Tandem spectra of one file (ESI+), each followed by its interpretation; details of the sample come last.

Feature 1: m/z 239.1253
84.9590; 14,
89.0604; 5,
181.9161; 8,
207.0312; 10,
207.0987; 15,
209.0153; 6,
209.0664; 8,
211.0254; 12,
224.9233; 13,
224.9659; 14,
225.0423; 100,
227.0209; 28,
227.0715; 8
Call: Reads as siloxane background ion. The spectrum may be mixed. Observed at 7.6 min. Collision energy 32.

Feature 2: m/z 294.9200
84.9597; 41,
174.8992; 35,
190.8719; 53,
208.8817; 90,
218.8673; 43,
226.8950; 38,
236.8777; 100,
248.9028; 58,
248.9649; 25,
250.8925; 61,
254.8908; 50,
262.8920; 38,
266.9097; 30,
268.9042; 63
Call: Reads as inorganic or metal-containing ion. Observed at 7.6 min. Collision energy 32.

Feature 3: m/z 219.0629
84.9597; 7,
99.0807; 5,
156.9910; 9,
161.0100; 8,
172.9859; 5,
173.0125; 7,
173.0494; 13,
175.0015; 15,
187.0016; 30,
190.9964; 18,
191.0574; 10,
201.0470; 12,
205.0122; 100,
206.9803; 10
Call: Tentative composition C10H12NaO4+. Another ion of the same compound would help confirm this. Some main peaks are unassigned, so the spectrum may be mixed. The spectrum may be mixed. Observed at 7.6 min. Collision energy 32.

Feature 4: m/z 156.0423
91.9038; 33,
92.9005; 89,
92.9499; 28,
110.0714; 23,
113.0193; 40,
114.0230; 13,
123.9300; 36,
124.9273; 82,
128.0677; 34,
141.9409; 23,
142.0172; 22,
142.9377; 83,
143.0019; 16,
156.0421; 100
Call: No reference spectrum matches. Formula: undetermined. The spectrum may be mixed. Observed at 7.6 min. Collision energy 32.

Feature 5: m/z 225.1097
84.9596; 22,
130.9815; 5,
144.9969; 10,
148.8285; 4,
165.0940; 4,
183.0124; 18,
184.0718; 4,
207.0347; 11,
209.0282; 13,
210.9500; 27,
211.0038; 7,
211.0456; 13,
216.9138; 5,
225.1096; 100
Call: Ion formula C10H18NaO4+; adduct and structure open. Another ion of the same compound would help confirm this. The spectrum may be mixed. Observed at 7.6 min. Collision energy 32.

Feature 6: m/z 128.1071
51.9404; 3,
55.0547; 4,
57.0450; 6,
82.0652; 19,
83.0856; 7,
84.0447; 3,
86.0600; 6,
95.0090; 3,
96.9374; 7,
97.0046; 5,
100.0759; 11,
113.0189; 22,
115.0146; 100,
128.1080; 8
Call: Tentative composition C7H14NO+. Some main peaks are unassigned, so the spectrum may be mixed. The spectrum may be mixed. Observed at 7.6 min. Collision energy 32.

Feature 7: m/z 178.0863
72.9370; 4,
83.9299; 3,
84.9598; 13,
85.9629; 3,
88.0216; 10,
90.9479; 4,
105.9354; 3,
118.9426; 3,
127.9568; 4,
132.0809; 100 "C9H10N+ loss of CH2O2",
132.9579; 4,
145.9673; 10,
163.9768; 6,
178.0867; 18 "C10H12NO2+ precursor"
Call: C10H12NO2+; most likely C10H11NO2 as [M+H]+. No structure assigned. The spectrum may be mixed. Observed at 7.6 min. Collision energy 32.

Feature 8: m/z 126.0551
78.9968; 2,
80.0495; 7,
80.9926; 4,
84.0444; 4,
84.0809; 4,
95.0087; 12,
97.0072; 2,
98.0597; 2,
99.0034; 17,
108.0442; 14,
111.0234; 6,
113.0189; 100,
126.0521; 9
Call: Tentative composition C6H8NO2+. Some main peaks are unassigned, so the spectrum may be mixed. The spectrum may be mixed. Observed at 7.6 min. Collision energy 32.

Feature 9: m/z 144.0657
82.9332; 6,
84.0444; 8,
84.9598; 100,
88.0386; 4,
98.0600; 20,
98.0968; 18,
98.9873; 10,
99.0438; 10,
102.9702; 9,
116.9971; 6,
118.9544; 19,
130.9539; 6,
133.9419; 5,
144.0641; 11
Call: Ion formula C6H10NO3+; adduct and structure open. A better scan would help confirm this. Some main peaks are unassigned, so the spectrum may be mixed. The spectrum may be mixed. Observed at 7.6 min. Collision energy 32.

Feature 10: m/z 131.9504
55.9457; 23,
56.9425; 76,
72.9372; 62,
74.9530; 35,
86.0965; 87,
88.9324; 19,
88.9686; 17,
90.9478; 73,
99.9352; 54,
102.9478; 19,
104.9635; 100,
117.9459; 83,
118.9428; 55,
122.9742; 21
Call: Reads as inorganic or metal-containing ion. The spectrum may be mixed. Observed at 7.6 min. Collision energy 32.

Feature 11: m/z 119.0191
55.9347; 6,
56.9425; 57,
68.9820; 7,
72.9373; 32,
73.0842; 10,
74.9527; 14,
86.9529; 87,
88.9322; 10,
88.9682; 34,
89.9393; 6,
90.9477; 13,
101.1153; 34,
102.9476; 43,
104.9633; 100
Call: Reads as inorganic or metal-containing ion. The spectrum may be mixed. Observed at 7.6 min. Collision energy 32.

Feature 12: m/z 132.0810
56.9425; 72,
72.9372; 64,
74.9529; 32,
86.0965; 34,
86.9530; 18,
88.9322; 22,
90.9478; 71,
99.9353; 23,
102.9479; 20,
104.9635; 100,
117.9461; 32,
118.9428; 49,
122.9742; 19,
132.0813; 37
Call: Ion formula C9H10N+; adduct and structure open. May be an in-source fragment. Some main peaks are unassigned, so the spectrum may be mixed. The spectrum may be mixed. Observed at 7.6 min. Collision energy 32.

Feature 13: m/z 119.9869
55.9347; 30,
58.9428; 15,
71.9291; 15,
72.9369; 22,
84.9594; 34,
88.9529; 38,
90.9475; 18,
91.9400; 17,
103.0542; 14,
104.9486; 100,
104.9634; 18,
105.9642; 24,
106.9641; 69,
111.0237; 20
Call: Reads as inorganic or metal-containing ion. The spectrum may be mixed. Observed at 7.6 min. Collision energy 32.

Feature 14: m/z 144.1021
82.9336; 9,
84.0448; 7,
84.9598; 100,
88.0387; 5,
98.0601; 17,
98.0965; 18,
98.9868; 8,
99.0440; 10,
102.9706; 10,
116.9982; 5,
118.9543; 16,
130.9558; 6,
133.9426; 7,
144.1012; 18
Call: Ion formula C7H14NO2+; adduct and structure open. Some main peaks are unassigned, so the spectrum may be mixed. The spectrum may be mixed. Observed at 7.6 min. Collision energy 32.

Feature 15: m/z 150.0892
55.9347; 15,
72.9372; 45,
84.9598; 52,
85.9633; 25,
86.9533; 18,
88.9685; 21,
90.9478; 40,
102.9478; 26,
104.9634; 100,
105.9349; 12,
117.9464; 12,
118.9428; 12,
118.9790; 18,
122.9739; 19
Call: Tentative composition C7H13NNaO+. Another ion of the same compound would help confirm this. Some main peaks are unassigned, so the spectrum may be mixed. The spectrum may be mixed. Observed at 7.6 min. Collision energy 32.

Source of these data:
Organism: Homo sapiens
Instrument: Thermo Q Exactive HF-X Orbitrap
Sample: material: NIST SRM 1950 blood plasma; run type: standard; chromatography: Reversed phase; Acquity UPLC HSS T3 C18 (100 x 2.1mm, 1.8um)
Title: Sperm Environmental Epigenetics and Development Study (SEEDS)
